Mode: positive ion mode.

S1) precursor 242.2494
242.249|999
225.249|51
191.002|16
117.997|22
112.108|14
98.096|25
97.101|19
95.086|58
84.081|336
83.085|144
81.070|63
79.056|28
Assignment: Ion C15H32NO+, likely [M+H]+ of C15H31NO; structure open. It comes off at 4.0 min.
Candidates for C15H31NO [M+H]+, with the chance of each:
  octapinol, CCCC(CCC)CC1CCN(CCO)CC1: 0.09
  CCCCCCCCCCC=CCC(O)CN (in silico): 0.05
  none of these: 0.86
Peak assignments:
  242.249 precursor
  98.096 C6H12N+
  97.101 C7H13+
  95.086 C7H11+
  84.081 C5H10N+
  83.085 C6H11+
  81.070 C6H9+

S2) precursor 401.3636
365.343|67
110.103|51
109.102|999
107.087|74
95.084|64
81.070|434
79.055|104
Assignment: Ion C24H49O4+, likely [M+H]+ of C24H48O4; structure open. Likely class: Fatty Acyls. It comes off at 4.2 min.
Peak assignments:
  365.343 C24H45O2+ (loss of 2 H2O)
  109.102 C8H13+
  107.087 C8H11+
  95.084 C7H11+
  81.070 C6H9+
  79.055 C6H7+

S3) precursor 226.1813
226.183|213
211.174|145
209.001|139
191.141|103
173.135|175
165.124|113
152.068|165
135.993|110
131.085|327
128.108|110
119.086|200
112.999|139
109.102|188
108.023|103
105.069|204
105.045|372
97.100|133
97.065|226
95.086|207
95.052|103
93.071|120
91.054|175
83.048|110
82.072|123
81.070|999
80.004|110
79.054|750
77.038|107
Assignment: Tentative composition C13H24NO2+. It comes off at 4.1 min.
Peak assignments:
  226.183 precursor
  131.085 C10H11+ (loss of C3H13NO2)
  128.108 C7H14NO+ (loss of C6H10O)
  119.086 C9H11+
  109.102 C8H13+
  105.069 C8H9+
  97.100 C7H13+
  97.065 C6H9O+
  95.086 C7H11+
  93.071 C7H9+
  91.054 C7H7+
  83.048 C5H7O+
  81.070 C6H9+
  79.054 C6H7+
  77.038 C6H5+

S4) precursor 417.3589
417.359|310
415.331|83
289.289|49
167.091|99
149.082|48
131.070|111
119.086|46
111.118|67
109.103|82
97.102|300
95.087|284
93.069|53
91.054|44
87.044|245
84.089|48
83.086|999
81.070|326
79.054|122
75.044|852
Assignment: [M+H]+ of C24H48O5; a weak lead is CCCCCCCCC=CCCCCCCCCOCC(O)COCC(O)CO or something close to it. Likely class: Glycerolipids. It comes off at 3.8 min.
Candidates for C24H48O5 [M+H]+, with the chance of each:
  CCCCCCCCC=CCCCCCCCCOCC(O)COCC(O)CO: 0.52
  CCCCCCCCC=CCCCCCCCCOC(CO)COCC(O)CO: 0.05
  none of these: 0.43
Peak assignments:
  417.359 precursor
  289.289 C21H37+
  167.091 C6H15O5+
  149.082 C6H13O4+
  131.070 C6H11O3+
  119.086 C9H11+
  111.118 C8H15+
  109.103 C8H13+
  97.102 C7H13+
  95.087 C7H11+
  93.069 C7H9+
  91.054 C7H7+
  87.044 C4H7O2+
  83.086 C6H11+
  81.070 C6H9+
  79.054 C6H7+
  75.044 C3H7O2+

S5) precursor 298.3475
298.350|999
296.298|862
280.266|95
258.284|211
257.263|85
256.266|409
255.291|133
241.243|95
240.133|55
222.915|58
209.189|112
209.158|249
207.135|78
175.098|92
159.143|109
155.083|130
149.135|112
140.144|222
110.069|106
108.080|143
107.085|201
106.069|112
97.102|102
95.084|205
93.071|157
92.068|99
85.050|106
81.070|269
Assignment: Tentative composition C20H44N+. This scan alone may not settle the call. It comes off at 4.1 min.

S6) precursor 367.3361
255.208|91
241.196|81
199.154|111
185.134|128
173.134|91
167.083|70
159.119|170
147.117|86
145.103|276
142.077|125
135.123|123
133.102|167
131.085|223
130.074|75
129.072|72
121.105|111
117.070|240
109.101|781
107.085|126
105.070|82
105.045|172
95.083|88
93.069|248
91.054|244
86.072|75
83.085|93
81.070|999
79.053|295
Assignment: Tentative composition C27H43+. Likely class: Steroids and steroid derivatives. It comes off at 4.2 min.
Peak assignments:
  241.196 C18H25+
  185.134 C14H17+
  173.134 C13H17+
  159.119 C12H15+
  147.117 C11H15+
  145.103 C11H13+
  133.102 C10H13+
  131.085 C10H11+
  117.070 C9H9+
  109.101 C8H13+
  107.085 C8H11+
  105.070 C8H9+
  93.069 C7H9+
  91.054 C7H7+
  83.085 C6H11+
  81.070 C6H9+
  79.053 C6H7+

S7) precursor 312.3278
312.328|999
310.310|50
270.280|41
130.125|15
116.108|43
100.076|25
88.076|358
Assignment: Tentative composition C20H42NO+. This scan alone may not settle the call. It comes off at 4.5 min.
Peak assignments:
  312.328 precursor
  270.280 C17H36NO+ (loss of C3H6)
  130.125 C7H16NO+
  116.108 C6H14NO+
  100.076 C5H10NO+
  88.076 C4H10NO+

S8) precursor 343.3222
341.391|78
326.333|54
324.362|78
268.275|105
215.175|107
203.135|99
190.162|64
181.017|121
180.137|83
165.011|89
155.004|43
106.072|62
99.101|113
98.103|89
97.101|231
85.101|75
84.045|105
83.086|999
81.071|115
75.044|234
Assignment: Ion C21H43O3+, likely [M+H]+ of C21H42O3; structure open. It comes off at 4.1 min.
Peak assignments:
  97.101 C7H13+
  85.101 C6H13+
  83.086 C6H11+
  81.071 C6H9+
  75.044 C3H7O2+

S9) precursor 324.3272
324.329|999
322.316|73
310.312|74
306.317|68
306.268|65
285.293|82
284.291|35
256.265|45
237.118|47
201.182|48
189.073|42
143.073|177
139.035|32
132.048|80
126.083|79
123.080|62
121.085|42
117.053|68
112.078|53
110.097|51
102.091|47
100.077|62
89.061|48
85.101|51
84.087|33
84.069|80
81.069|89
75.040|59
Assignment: Tentative composition C21H42NO+. This scan alone may not settle the call. It comes off at 4.6 min.

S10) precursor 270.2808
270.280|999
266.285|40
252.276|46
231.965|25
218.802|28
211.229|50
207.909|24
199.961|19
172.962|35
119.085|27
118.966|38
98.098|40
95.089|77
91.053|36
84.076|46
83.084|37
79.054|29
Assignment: Tentative composition C17H36NO+. This scan alone may not settle the call. It comes off at 4.7 min.

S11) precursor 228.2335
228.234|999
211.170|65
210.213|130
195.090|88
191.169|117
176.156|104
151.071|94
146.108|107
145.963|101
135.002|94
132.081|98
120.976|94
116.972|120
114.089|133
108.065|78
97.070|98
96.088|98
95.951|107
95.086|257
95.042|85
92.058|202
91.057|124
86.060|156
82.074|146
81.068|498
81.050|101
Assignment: Tentative composition C14H30NO+. This scan alone may not settle the call. It comes off at 4.0 min.

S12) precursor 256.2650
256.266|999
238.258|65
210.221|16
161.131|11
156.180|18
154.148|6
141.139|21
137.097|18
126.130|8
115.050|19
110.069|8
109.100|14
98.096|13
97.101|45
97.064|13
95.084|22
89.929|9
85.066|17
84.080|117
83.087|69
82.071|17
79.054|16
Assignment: Ion C16H34NO+, likely [M+H]+ of C16H33NO; structure open. It comes off at 4.5 min.
Peak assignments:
  256.266 precursor
  210.221 C14H28N+ (loss of C2H6O)
  126.130 C8H16N+
  109.100 C8H13+
  98.096 C6H12N+
  97.101 C7H13+
  97.064 C6H9O+
  85.066 C5H9O+
  84.080 C5H10N+
  83.087 C6H11+
  79.054 C6H7+

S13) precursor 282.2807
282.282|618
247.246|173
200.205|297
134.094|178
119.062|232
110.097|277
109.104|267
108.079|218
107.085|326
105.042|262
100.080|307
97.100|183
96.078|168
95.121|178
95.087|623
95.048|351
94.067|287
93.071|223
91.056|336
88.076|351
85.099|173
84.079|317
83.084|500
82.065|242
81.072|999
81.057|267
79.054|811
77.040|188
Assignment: Tentative composition C18H36NO+. This scan alone may not settle the call. It comes off at 4.4 min.
Peak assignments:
  282.282 precursor
  110.097 C7H12N+
  108.079 C7H10N+
  107.085 C8H11+
  97.100 C7H13+
  95.087 C7H11+
  95.048 C6H7O+
  94.067 C6H8N+
  93.071 C7H9+
  91.056 C7H7+
  88.076 C4H10NO+
  83.084 C6H11+
  82.065 C5H8N+
  79.054 C6H7+
  77.040 C6H5+

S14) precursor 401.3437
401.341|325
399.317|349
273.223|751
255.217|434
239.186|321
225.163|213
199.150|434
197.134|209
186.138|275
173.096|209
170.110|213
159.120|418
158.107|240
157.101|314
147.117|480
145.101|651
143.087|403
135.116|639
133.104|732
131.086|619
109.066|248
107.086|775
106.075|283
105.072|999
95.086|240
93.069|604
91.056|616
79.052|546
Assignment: Tentative composition C27H45O2+. It comes off at 3.9 min.
Candidates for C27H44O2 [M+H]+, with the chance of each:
  alfacalcidol, C=C1C(=CC=C2CCCC3(C)C2CCC3C(C)CCCC(C)C)CC(O)CC1O: 0.30
  7-Oxocholesterol, CC(C)CCCC(C)C1CCC2C3C(=O)C=C4CC(O)CCC4(C)C3CCC12C: 0.06
  none of these: 0.64
Peak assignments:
  401.341 precursor
  273.223 C19H29O+
  199.150 C15H19+
  197.134 C15H17+
  173.096 C12H13O+
  157.101 C12H13+
  147.117 C11H15+
  145.101 C11H13+
  143.087 C11H11+
  135.116 C10H15+
  131.086 C10H11+
  109.066 C7H9O+
  107.086 C8H11+
  105.072 C8H9+
  95.086 C7H11+
  93.069 C7H9+
  91.056 C7H7+

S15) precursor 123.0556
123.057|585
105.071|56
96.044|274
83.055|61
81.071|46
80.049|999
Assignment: [M+H]+ of C6H6N2O; a weak lead is Nicotinamide, NC(=O)c1cccnc1 or something close to it. Likely class: Pyridines and derivatives. It comes off at 4.3 min.
Candidates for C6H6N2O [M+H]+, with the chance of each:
  Nicotinamide, NC(=O)c1cccnc1: 0.45
  Isonicotinamide, NC(=O)c1ccncc1: 0.03
  none of these: 0.52
Peak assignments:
  123.057 precursor
  96.044 C5H6NO+ (loss of HCN)
  80.049 C5H6N+ (loss of HNCO)

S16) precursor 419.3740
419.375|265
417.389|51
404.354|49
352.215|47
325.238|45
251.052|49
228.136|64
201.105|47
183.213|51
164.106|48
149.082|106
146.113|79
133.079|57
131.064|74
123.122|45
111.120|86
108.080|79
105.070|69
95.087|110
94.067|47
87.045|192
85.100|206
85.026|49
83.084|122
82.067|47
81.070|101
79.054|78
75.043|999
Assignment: [M+H]+ of C24H50O5; a weak lead is 3-(2-hydroxy-3-octadecoxypropoxy)propane-1,2-diol, CCCCCCCCCCCCCCCCCCOCC(O)COCC(O)CO or something close to it. Likely class: Glycerolipids. This scan alone may not settle the call. It comes off at 4.1 min.
Candidates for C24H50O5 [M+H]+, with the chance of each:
  3-(2-hydroxy-3-octadecoxypropoxy)propane-1,2-diol, CCCCCCCCCCCCCCCCCCOCC(O)COCC(O)CO: 0.16
  CC(C)CCCCCCCCCCCCCCCOCC(O)COCC(O)CO: 0.06
  none of these: 0.78
Peak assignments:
  419.375 precursor
  183.213 C13H27+
  149.082 C6H13O4+
  105.070 C8H9+
  95.087 C7H11+
  87.045 C4H7O2+
  85.100 C6H13+
  83.084 C6H11+
  81.070 C6H9+
  79.054 C6H7+
  75.043 C3H7O2+

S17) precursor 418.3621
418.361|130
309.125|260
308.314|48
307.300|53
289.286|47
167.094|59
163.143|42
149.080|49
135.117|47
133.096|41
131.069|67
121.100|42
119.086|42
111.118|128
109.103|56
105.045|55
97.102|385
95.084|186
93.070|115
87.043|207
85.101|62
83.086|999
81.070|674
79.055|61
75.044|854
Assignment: Ion C24H49O5+, likely [M+H]+ of C24H48O5; structure open. The selected precursor is its M+1 isotope peak. It comes off at 3.7 min.

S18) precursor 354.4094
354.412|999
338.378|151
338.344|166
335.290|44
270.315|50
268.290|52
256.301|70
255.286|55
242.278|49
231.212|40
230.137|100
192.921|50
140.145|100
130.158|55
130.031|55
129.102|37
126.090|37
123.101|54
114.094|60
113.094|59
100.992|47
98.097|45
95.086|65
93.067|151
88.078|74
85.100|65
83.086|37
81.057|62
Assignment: Tentative composition C24H52N+. It comes off at 4.3 min.

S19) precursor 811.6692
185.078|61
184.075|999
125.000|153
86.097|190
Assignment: Ion C47H92N2O6P+, likely [M+H]+ of C47H91N2O6P; structure open. Likely class: Sphingolipids. This scan alone may not settle the call. It comes off at 4.3 min.
Peak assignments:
  86.097 C5H12N+

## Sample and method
Source: Mus musculus
Instrument: maXis
Project: Heart sections from Trypanosoma cruzi-infected mice
